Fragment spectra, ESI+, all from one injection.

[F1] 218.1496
61.0058/0.342
92.8818/0.282
160.0970/1.000 <C7H14NO3+ (loss of C2H6N2)>
182.1357/0.306
ID: Tentative composition C9H20N3O3+. A better scan would help confirm this. tR 7.0 min. Collision energy 50.

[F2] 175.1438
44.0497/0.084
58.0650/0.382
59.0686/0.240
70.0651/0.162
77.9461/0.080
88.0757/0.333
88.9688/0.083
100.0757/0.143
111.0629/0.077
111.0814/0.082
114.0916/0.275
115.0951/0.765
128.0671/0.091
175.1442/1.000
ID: Composition C8H19N2O2+; not identified further. The spectrum may be mixed. tR 7.0 min. Collision energy 50.

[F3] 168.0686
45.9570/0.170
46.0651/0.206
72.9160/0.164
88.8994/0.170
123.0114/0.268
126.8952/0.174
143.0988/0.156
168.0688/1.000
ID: Composition C5H14NO3S+; not identified further. A better scan would help confirm this. tR 7.0 min. Collision energy 50.

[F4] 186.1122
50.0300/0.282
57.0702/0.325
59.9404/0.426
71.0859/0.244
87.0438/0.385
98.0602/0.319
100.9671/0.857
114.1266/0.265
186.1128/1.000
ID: Composition C9H16NO3+; not identified further. A better scan would help confirm this. The spectrum may be mixed. tR 7.0 min. Collision energy 50.

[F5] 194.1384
58.0651/0.202 <C3H8N+>
70.0650/0.303 <C4H8N+>
88.0757/0.241 <C4H10NO+>
107.0493/0.225
119.0659/0.066
125.9873/0.079
132.1019/0.336 <C6H14NO2+ (loss of C2H6O2)>
135.0440/1.000
150.1122/0.376 <C6H16NO3+ (loss of C2H4O)>
194.1390/0.794 <precursor>
ID: Composition C8H20NO4+; not identified further. tR 7.0 min. Collision energy 50.

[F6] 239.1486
64.9238/0.178
89.0595/1.000 <C4H9O2+>
103.8929/0.183
133.0855/0.246 <C6H13O3+>
139.0229/0.219 <C3H7O6+>
ID: [M+H]+ of C10H22O6; best candidate, uncertain: pentaethylene glycol, OCCOCCOCCOCCOCCO. Likely class: Organooxygen compounds. tR 7.0 min. Collision energy 50.
Ranked candidates for C10H22O6 [M+H]+: pentaethylene glycol, OCCOCCOCCOCCOCCO 59%; other 41%

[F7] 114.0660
44.0494/1.000 <C2H6N+ (loss of C2H2N2O)>
51.0472/0.062
58.0654/0.056 <C3H8N+ (loss of CN2O)>
72.0809/0.231
86.0714/0.115 <C3H8N3+ (loss of CO)>
114.0658/0.940 <precursor>
ID: Likely Creatinine, CN1CC(=O)NC1=N (C4H7N3O, [M+H]+). Likely class: Carboxylic acids and derivatives. tR 7.0 min. Collision energy 50.
Ranked candidates for C4H7N3O [M+H]+: Creatinine, CN1CC(=O)NC1=N 87%; other 13%

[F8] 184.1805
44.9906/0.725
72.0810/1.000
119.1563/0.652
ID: C10H22N3+; most likely C10H21N3 as [M+H]+. No structure assigned. The spectrum may be mixed. tR 7.0 min. Collision energy 50.

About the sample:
Organism: Homo sapiens (uninfected)
MS platform: Thermo Orbitrap Exploris 240
Health: uninfected
Time: 12 h
Treatment: vehicle (DMSO)
Material: red blood cells
Sample: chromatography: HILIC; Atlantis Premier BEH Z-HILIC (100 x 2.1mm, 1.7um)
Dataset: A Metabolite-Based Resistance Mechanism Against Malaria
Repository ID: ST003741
